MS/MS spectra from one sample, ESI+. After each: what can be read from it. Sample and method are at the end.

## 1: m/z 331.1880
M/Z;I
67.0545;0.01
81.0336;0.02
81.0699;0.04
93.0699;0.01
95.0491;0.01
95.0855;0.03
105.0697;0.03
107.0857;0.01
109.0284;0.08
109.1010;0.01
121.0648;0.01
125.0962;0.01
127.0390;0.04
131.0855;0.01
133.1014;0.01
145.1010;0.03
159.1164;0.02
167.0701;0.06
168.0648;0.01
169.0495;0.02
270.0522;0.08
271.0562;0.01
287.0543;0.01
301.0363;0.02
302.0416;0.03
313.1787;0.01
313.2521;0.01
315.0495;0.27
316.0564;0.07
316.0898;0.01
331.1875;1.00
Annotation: The ion is C18H28NaO4+. This ion alone may not settle the call. RT = 270 s

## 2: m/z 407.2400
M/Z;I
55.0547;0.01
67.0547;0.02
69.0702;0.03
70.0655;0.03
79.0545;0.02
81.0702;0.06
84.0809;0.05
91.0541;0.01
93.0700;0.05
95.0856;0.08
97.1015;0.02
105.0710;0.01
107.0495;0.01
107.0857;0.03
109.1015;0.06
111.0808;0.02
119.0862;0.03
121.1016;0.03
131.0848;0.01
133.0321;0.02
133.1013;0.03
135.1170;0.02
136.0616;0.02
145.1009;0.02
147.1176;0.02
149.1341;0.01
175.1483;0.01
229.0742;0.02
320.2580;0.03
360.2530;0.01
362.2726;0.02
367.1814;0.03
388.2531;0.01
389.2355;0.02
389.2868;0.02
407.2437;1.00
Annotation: Small ions: 145.1009 C11H13+, 136.0616 C5H6N5+, 135.1170 C10H15+, 133.1013 C10H13+, 121.1016 C9H13+, 111.0808 C7H11O+, 109.1015 C8H13+, 107.0857 C8H11+, 107.0495 C7H7O+, 97.1015 C7H13+, 95.0856 C7H11+, 93.0700 C7H9+, 91.0541 C7H7+, 84.0809 C5H10N+, 81.0702 C6H9+, 79.0545 C6H7+, 70.0655 C4H8N+, 69.0702 C5H9+, 67.0547 C5H7+, 55.0547 C4H7+. Commonly read as 136.0616 (protonated adenine), 91.0541 (benzyl or tropylium), 84.0809 (lysine or pipecolate immonium), though other structures fit. No formula scored well. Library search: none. RT = 271 s

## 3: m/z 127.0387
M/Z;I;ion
53.0391;0.10;C4H5+ (C2H2O3 lost)
55.0183;0.05;C3H3O+ (C3H4O2 lost)
55.0547;0.02;C4H7+ (C2O3 lost)
56.0499;0.01;
56.9652;0.02;
57.0339;0.04;C3H5O+ (C3H2O2 lost)
57.0703;0.01;
67.0182;0.04;C4H3O+ (C2H4O2 lost)
67.0545;0.04;
69.0338;0.08;C4H5O+ (C2H2O2 lost)
71.0494;0.11;C4H7O+ (C2O2 lost)
71.9522;0.01;
81.0337;0.28;C5H5O+ (CH2O2 lost)
81.0701;0.05;
82.0651;0.06;
83.0128;0.03;C4H3O2+ (C2H4O lost)
83.0493;0.01;
84.0444;0.02;
84.9598;0.22;
85.0285;0.06;C4H5O2+ (C2H2O lost)
85.0649;0.02;
97.0286;0.05;C5H5O2+ (CH2O lost)
99.0441;0.10;C5H7O2+ (CO lost)
100.0754;0.01;
102.9702;0.04;
109.0284;0.24;C6H5O2+ (H2O lost)
109.1012;0.02;
127.0390;1.00;precursor
Annotation: Ion formula probably C6H7O3+. (p = 0.81). RT = 273 s

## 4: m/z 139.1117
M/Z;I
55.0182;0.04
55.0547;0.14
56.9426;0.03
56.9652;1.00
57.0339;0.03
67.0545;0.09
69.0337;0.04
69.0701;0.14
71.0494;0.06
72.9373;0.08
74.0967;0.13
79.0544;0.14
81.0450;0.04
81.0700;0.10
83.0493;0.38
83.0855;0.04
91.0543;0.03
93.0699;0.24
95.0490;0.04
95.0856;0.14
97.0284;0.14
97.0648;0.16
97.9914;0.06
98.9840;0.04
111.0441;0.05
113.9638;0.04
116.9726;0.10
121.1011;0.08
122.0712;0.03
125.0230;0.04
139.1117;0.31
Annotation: The ion is C9H15O+. RT = 273 s

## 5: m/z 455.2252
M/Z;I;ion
55.0546;0.01;C4H7+
67.0545;0.02;C5H7+
70.0653;0.02;
81.0701;0.02;C6H9+
83.0855;0.02;C6H11+
93.0699;0.02;C7H9+
95.0855;0.05;C7H11+
97.1011;0.05;C7H13+
105.0698;0.02;C8H9+
107.0856;0.05;C8H11+
109.1014;0.04;C8H13+
119.0854;0.02;C9H11+
121.1012;0.03;C9H13+
125.0962;0.09;C8H13O+
133.1010;0.02;C10H13+
135.0803;0.01;C9H11O+
135.1172;0.02;C10H15+
144.1014;0.01;
145.1010;0.02;C11H13+
147.1170;0.02;C11H15+
149.1322;0.01;C11H17+
159.1167;0.02;C12H15+
161.1321;0.02;C12H17+
171.1014;0.02;C9H15O3+
173.1321;0.02;C13H17+
175.1478;0.02;C13H19+
189.1123;0.07;C9H17O4+
189.1638;0.01;C14H21+
199.1478;0.02;C15H19+
201.1635;0.02;C15H21+
211.0941;0.27;C9H16NaO4+
245.1380;0.06;C12H21O5+
267.1201;0.24;C12H20NaO5+
292.2273;0.01;
437.3391;0.02;
455.2241;1.00;precursor
Annotation: Ion formula probably C21H36NaO9+. RT = 273 s

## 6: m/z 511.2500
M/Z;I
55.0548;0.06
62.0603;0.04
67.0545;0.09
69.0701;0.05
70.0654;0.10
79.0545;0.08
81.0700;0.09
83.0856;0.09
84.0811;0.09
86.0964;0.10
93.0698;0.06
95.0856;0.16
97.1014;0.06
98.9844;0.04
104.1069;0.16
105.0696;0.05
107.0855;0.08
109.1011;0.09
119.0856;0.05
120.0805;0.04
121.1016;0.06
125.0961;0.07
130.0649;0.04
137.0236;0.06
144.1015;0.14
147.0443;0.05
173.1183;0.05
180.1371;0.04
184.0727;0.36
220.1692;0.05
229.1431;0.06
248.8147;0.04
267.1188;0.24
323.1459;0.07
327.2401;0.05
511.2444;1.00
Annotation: Small ions: 144.1015 C7H14NO2+, 130.0649 C9H8N+, 125.0961 C8H13O+, 121.1016 C9H13+, 120.0805 C8H10N+, 119.0856 C9H11+, 109.1011 C8H13+, 107.0855 C8H11+, 105.0696 C8H9+, 104.1069 C5H14NO+, 97.1014 C7H13+, 95.0856 C7H11+, 93.0698 C7H9+, 86.0964 C5H12N+, 84.0811 C5H10N+, 83.0856 C6H11+, 81.0700 C6H9+, 79.0545 C6H7+, 70.0654 C4H8N+, 69.0701 C5H9+, 67.0545 C5H7+, 62.0603 C2H8NO+, 55.0548 C4H7+. Commonly read as 104.1069 (choline), 84.0811 (lysine or pipecolate immonium), 70.0654 (proline immonium), though other structures fit. No formula scored well. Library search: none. RT = 274 s

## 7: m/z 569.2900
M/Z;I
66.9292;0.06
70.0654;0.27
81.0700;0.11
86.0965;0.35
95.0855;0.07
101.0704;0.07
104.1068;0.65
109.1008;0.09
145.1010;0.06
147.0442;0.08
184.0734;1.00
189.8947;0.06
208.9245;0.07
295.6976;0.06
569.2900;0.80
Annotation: Small ions: 145.1010 C11H13+, 109.1008 C8H13+, 104.1068 C5H14NO+, 101.0704 C4H9N2O+, 95.0855 C7H11+, 86.0965 C5H12N+, 81.0700 C6H9+, 70.0654 C4H8N+. Commonly read as 104.1068 (choline), 70.0654 (proline immonium), though other structures fit. No formula scored well. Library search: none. RT = 274 s

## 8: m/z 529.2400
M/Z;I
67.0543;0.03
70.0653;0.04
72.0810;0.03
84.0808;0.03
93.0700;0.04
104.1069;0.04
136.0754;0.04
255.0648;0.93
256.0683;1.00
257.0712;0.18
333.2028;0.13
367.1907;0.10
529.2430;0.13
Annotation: No formula scored well. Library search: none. RT = 274 s

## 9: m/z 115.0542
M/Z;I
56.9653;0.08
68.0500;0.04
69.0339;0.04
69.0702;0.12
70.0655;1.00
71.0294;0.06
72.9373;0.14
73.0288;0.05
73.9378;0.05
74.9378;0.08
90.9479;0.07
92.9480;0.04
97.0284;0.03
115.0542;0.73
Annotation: No formula scored well. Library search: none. RT = 274 s

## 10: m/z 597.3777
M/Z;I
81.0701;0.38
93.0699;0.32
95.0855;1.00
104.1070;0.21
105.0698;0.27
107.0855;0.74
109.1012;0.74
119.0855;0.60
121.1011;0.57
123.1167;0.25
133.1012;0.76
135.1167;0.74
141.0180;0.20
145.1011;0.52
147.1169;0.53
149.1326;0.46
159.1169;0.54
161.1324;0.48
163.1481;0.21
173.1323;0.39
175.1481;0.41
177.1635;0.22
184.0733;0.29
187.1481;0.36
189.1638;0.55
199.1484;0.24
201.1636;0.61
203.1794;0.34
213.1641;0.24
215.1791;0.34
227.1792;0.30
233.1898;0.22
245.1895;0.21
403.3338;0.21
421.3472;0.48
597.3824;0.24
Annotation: Precursor loses C6H8O6 to 421.3472. Small ions: 173.1323 C13H17+, 163.1481 C12H19+, 161.1324 C12H17+, 159.1169 C12H15+, 149.1326 C11H17+, 147.1169 C11H15+, 145.1011 C11H13+, 135.1167 C10H15+, 133.1012 C10H13+, 123.1167 C9H15+, 121.1011 C9H13+, 119.0855 C9H11+, 109.1012 C8H13+, 107.0855 C8H11+, 105.0698 C8H9+, 104.1070 C5H14NO+, 95.0855 C7H11+, 93.0699 C7H9+, 81.0701 C6H9+. Commonly read as 104.1070 (choline), though other structures fit. No formula scored well. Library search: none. RT = 276 s

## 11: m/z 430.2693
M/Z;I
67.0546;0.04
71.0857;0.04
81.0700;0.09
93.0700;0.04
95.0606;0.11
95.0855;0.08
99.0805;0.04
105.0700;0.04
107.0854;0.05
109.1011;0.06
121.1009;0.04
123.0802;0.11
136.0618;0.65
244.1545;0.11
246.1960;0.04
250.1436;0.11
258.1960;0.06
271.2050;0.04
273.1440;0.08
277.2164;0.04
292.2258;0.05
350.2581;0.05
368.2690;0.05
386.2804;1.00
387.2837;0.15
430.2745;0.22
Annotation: Precursor loses CO2 to 386.2804. Small ions: 136.0618 C5H6N5+, 123.0802 C8H11O+, 109.1011 C8H13+, 107.0854 C8H11+, 95.0855 C7H11+, 95.0606 C5H7N2+, 81.0700 C6H9+. Commonly read as 136.0618 (protonated adenine), though other structures fit. No formula scored well. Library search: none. RT = 276 s

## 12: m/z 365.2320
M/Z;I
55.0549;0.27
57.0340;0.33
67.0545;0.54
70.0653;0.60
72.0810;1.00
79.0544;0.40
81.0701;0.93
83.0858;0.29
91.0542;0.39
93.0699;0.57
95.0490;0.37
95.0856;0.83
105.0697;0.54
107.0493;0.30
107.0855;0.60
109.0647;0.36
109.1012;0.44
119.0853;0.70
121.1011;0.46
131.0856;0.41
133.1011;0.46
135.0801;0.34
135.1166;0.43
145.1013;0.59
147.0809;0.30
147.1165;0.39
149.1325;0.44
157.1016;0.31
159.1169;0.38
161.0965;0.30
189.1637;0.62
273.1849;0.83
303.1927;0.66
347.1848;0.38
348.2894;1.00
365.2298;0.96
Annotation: Small ions: 159.1169 C12H15+, 157.1016 C12H13+, 149.1325 C11H17+, 147.1165 C11H15+, 145.1013 C11H13+, 135.1166 C10H15+, 135.0801 C9H11O+, 133.1011 C10H13+, 131.0856 C10H11+, 121.1011 C9H13+, 119.0853 C9H11+, 109.1012 C8H13+, 109.0647 C7H9O+, 107.0855 C8H11+, 107.0493 C7H7O+, 105.0697 C8H9+, 95.0856 C7H11+, 95.0490 C6H7O+, 93.0699 C7H9+, 91.0542 C7H7+, 83.0858 C6H11+, 81.0701 C6H9+, 79.0544 C6H7+, 72.0810 C4H10N+, 70.0653 C4H8N+, 67.0545 C5H7+, 57.0340 C3H5O+, 55.0549 C4H7+. Commonly read as 91.0542 (benzyl or tropylium), 70.0653 (proline immonium), though other structures fit. No formula scored well. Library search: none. RT = 276 s

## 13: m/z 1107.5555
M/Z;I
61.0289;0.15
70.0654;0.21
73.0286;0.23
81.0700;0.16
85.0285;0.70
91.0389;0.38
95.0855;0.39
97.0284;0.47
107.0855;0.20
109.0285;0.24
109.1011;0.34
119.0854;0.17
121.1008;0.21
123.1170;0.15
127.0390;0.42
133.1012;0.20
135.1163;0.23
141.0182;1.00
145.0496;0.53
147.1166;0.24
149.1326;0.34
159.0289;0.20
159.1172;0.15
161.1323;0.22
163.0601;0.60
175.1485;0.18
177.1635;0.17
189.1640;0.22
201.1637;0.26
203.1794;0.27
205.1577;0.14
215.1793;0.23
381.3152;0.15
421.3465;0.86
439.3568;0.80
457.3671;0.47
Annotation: Small ions: 163.0601 C6H11O5+, 161.1323 C12H17+, 159.1172 C12H15+, 159.0289 C6H7O5+, 149.1326 C11H17+, 147.1166 C11H15+, 145.0496 C6H9O4+, 141.0182 C6H5O4+, 135.1163 C10H15+, 133.1012 C10H13+, 127.0390 C6H7O3+, 123.1170 C9H15+, 121.1008 C9H13+, 119.0854 C9H11+, 109.1011 C8H13+, 109.0285 C6H5O2+, 107.0855 C8H11+, 97.0284 C5H5O2+, 95.0855 C7H11+, 91.0389 C3H7O3+, 85.0285 C4H5O2+, 81.0700 C6H9+, 73.0286 C3H5O2+, 70.0654 C4H8N+, 61.0289 C2H5O2+. Commonly read as 163.0601 (hexose oxonium), 70.0654 (proline immonium), though other structures fit. No formula scored well. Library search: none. RT = 277 s

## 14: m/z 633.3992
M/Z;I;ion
55.0547;0.05;C4H7+
83.0857;0.17;C6H11+
115.1118;0.06;C7H15O+
127.0389;0.04;
213.0394;0.03;
231.0499;0.05;C9H11O7+
255.0647;0.04;
271.0599;1.00;C15H11O5+
272.0630;0.10;
Annotation: Ion formula probably C36H57O9+. A better scan would help confirm this. (p = 0.85). RT = 277 s

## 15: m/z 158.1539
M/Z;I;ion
57.0704;0.13;C4H9+
81.0699;0.02;
91.0542;0.03;
102.0914;0.48;C5H12NO+ (C4H8 lost)
105.0699;0.03;
117.0699;0.12;
129.0698;0.04;
131.0855;0.18;
142.0777;0.03;
143.0841;0.02;
144.0934;0.03;
158.1541;1.00;precursor
Annotation: Likely formula C9H19NO ([M+H]+, ion C9H20NO+). A better scan would help confirm this. (p = 0.76). RT = 277 s

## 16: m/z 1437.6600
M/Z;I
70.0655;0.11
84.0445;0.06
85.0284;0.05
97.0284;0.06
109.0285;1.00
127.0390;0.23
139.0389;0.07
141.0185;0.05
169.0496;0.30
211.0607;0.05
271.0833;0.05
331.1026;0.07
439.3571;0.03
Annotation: Small ions: 169.0496 C8H9O4+, 141.0185 C6H5O4+, 139.0389 C7H7O3+, 127.0390 C6H7O3+, 109.0285 C6H5O2+, 97.0284 C5H5O2+, 85.0284 C4H5O2+, 84.0445 C4H6NO+, 70.0655 C4H8N+. No formula scored well. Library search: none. RT = 279 s

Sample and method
Source given for the study: C57BL/6N
Instrument: Q Exactive
Study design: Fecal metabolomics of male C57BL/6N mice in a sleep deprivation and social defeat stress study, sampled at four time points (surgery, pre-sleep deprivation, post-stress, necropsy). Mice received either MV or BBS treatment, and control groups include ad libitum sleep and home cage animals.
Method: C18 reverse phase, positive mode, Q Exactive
Time: surgery
Material: control food
Latitude and longitude as deposited: 42.06 N, 87.67 W
Extract: methanol-water (1:1)
Study: ONR Primary - Stool
